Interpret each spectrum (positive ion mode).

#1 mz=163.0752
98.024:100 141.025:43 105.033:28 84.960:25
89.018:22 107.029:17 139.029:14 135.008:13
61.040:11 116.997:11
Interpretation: Ion formula C10H11O2+; adduct and structure open. Some main peaks are unassigned, so the spectrum may be mixed. Retention 5.1 min.

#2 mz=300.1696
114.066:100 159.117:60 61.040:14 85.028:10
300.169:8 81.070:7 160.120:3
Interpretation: Ion C17H22N3O2+, likely [M+H]+ of C17H21N3O2; structure open. (p = 0.89). Retention 5.2 min.
Peaks: 81.070 C6H9+; 85.028 C4H5O2+; 114.066 C4H8N3O+; 159.117 C12H15+; 300.169 C17H22N3O2+ precursor

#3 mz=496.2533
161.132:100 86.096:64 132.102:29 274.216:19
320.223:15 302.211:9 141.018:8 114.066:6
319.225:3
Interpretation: Tentative composition C25H38NO9+. (p = 0.61). Retention 5.2 min.
Peaks: 86.096 C5H12N+; 132.102 C6H14NO2+; 141.018 C6H5O4+; 161.132 C12H17+; 274.216 C18H28NO+; 302.211 C19H28NO2+; 320.223 C19H30NO3+

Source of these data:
Sample origin: Homo sapiens
Instrument: Q Exactive
Run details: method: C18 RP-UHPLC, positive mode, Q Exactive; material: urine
Study: IIN - Seed Urine Data
